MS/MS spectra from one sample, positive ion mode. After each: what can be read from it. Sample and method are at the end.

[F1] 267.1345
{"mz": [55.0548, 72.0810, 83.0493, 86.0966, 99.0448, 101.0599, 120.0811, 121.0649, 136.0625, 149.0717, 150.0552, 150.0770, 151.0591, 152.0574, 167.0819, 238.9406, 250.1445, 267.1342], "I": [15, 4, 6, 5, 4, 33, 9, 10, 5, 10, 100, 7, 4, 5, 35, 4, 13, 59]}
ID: Tentative composition C13H19N2O4+. Another ion of the same compound would help confirm this. Confidence 0.89. tR 27 s.
Peaks:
- 267.1342: precursor
- 167.0819: C8H11N2O2+
- 150.0770: C5H12NO4+
- 150.0552: C8H8NO2+
- 149.0717: C8H9N2O+
- 121.0649: C8H9O+
- 120.0811: C8H10N+
- 101.0599: C5H9O2+
- 99.0448: C5H7O2+
- 86.0966: C5H12N+
- 83.0493: C5H7O+
- 72.0810: C4H10N+
- 55.0548: C4H7+

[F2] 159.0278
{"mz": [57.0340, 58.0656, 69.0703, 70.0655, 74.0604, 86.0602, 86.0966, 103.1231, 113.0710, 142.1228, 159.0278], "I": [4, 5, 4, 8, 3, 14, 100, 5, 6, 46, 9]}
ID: The ion is C5H4N4NaO+. Another ion of the same compound would help confirm this. Much of the strong signal is not assigned to this ion. tR 21 s.

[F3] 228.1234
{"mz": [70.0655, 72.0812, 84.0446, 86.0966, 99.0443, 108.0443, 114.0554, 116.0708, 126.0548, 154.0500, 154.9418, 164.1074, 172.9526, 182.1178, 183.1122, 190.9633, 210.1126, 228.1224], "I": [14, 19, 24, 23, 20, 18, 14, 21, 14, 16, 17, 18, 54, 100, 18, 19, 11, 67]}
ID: Ion C11H18NO4+, likely [M+H]+ of C11H17NO4; structure open. Confidence 0.84. tR 25 s.
Candidates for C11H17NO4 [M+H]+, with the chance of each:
- CCC(C)C(NC(=O)C=CC(C)=O)C(=O)O (in silico): 13%
- CC(=O)C=CC(=O)NC(CC(C)C)C(=O)O (in silico): 3%
- something else: 84%
Peaks:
- 228.1224: precursor
- 210.1126: C11H16NO3+
- 182.1178: C10H16NO2+
- 164.1074: C10H14NO+
- 154.0500: C7H8NO3+
- 126.0548: C6H8NO2+
- 116.0708: C5H10NO2+
- 114.0554: C5H8NO2+
- 108.0443: C6H6NO+
- 99.0443: C5H7O2+
- 86.0966: C5H12N+
- 84.0446: C4H6NO+
- 72.0812: C4H10N+
- 70.0655: C4H8N+

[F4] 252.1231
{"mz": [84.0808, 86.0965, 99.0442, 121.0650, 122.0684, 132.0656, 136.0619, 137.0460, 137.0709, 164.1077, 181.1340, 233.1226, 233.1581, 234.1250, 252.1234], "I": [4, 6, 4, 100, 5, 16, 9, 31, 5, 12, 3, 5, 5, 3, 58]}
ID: Tentative composition C13H18NO4+. Another ion of the same compound would help confirm this. Confidence 0.79. tR 29 s.
Peaks:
- 252.1234: precursor
- 164.1077: C10H14NO+
- 132.0656: C5H10NO3+
- 121.0650: C8H9O+
- 86.0965: C5H12N+

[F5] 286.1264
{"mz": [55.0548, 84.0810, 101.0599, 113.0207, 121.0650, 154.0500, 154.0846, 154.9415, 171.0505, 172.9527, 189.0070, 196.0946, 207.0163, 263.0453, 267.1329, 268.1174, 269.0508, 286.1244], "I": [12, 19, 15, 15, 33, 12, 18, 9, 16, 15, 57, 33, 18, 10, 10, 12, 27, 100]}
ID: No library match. No confident formula. Mass differences fit C5H8O4 to 154.0846. By mass alone: 121.0650 C8H9O+, 101.0599 C5H9O2+, 84.0810 C5H10N+. Possible markers: 84.0810 (lysine or pipecolate immonium). tR 26 s.

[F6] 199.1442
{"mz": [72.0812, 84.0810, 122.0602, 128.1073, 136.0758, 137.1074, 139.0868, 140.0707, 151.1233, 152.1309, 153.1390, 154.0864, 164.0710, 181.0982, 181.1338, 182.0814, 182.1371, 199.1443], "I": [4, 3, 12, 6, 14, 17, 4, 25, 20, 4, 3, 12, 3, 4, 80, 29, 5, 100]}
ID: Ion C10H19N2O2+, likely [M+H]+ of C10H18N2O2; structure open. Confidence 0.75. tR 29 s.
Candidates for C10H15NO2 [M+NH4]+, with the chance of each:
- Etilefrine, CCNCC(O)c1cccc(O)c1: 10%
- something else: 90%
Peaks:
- 199.1443: precursor
- 181.1338: C10H17N2O+
- 154.0864: C8H12NO2+
- 153.1390: C9H17N2+
- 151.1233: C9H15N2+
- 140.0707: C7H10NO2+
- 139.0868: C7H11N2O+
- 137.1074: C8H13N2+
- 136.0758: C8H10NO+
- 128.1073: C7H14NO+
- 122.0602: C7H8NO+
- 84.0810: C5H10N+
- 72.0812: C4H10N+

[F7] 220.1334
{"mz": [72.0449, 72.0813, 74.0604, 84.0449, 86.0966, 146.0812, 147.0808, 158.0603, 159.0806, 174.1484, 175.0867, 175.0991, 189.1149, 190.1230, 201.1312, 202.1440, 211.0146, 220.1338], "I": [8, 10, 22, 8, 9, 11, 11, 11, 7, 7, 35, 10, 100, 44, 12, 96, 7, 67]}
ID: Tentative composition C13H18NO2+. Confidence 0.70. tR 26 s.
Peaks:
- 220.1338: precursor
- 190.1230: C12H16NO+
- 189.1149: C12H15NO+•
- 175.0991: C11H13NO+•
- 159.0806: C11H11O+
- 158.0603: C10H8NO+
- 147.0808: C10H11O+
- 86.0966: C5H12N+
- 84.0449: C4H6NO+
- 74.0604: C3H8NO+
- 72.0813: C4H10N+
- 72.0449: C3H6NO+

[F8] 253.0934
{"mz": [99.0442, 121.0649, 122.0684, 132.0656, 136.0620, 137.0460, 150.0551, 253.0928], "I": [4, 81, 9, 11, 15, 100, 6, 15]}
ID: Tentatively Deoxyinosine, O=c1[nH]cnc2c1ncn2C1CC(O)C(CO)O1 or a related isomer (C10H12N4O4, [M+H]+). Likely class: Purine nucleosides. Confidence 0.55. tR 24 s.
Candidates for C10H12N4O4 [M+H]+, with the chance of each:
- Deoxyinosine, O=c1[nH]cnc2c1ncn2C1CC(O)C(CO)O1: 20%
- something else: 80%
Peaks:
- 253.0928: precursor
- 150.0551: C8H8NO2+
- 137.0460: C5H5N4O+
- 132.0656: C5H10NO3+
- 121.0649: C8H9O+
- 99.0442: C5H7O2+

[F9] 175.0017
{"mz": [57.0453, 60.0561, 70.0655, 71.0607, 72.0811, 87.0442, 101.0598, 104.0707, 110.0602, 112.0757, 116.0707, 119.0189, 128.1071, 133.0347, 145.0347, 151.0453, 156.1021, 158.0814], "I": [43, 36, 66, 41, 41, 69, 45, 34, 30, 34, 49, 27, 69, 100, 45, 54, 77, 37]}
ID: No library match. No confident formula. tR 20 s.

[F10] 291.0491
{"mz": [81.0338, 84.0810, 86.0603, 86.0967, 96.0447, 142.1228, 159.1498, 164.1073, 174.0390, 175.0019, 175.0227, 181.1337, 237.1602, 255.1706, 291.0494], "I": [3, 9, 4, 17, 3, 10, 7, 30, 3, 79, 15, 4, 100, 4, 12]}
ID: Tentative composition C10H12KN4O4+. Another ion of the same compound would help confirm this. Much of the strong signal is not assigned to this ion. tR 25 s.

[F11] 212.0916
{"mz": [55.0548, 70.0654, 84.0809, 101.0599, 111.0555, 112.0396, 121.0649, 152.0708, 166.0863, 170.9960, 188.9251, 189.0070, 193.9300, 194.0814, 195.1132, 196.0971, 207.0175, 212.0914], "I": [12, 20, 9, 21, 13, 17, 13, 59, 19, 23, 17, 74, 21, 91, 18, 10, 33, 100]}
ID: Ion C10H14NO4+, likely [M+H]+ of C10H13NO4; structure open. This scan alone may not settle the call. Confidence 0.74. tR 26 s.
Peaks:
- 212.0914: precursor
- 194.0814: C10H12NO3+
- 166.0863: C9H12NO2+
- 152.0708: C8H10NO2+
- 121.0649: C8H9O+
- 112.0396: C5H6NO2+
- 101.0599: C5H9O2+
- 84.0809: C5H10N+
- 70.0654: C4H8N+
- 55.0548: C4H7+

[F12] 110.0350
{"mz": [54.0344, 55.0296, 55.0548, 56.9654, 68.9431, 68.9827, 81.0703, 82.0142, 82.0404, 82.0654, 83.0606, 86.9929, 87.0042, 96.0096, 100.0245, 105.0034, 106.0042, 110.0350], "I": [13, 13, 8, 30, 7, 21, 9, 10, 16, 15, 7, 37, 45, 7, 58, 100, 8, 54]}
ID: The ion is C4H4N3O+. Possibly formed in the source. Much of the strong signal is not assigned to this ion. tR 25 s.

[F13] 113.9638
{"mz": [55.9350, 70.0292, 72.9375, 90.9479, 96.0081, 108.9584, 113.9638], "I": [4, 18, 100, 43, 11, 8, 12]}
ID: Likely iron adduct ion: FeC2H4NO+. Confidence 0.97. tR 25 s.

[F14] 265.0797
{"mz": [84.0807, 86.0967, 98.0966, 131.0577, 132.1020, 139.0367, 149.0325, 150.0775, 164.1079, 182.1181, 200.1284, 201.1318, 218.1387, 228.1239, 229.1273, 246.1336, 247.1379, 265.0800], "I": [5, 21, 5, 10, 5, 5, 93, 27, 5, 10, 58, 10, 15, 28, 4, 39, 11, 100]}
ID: [M+Na]+ of C10H14N2O5, probably Thymidine, Cc1cn(C2CC(O)C(CO)O2)c(=O)[nH]c1=O. tR 28 s.

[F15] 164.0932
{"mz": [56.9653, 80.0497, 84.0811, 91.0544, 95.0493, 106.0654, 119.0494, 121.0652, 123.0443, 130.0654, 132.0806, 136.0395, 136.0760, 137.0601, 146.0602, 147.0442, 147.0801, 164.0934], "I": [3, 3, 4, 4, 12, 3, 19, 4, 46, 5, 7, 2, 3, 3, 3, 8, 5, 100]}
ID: Tentative composition C7H10N5+. tR 26 s.

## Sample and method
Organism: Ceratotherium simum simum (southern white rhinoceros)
Instrument: Q Exactive
Preparation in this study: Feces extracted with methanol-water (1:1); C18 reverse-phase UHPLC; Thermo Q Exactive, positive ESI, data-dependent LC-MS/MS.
Run details: sex: female; extract: methanol-water (1:1); material: feces; health: healthy; method: C18 reverse phase, positive ESI, Q Exactive
Project: SD Zoo - Rhino fecal samples 2019
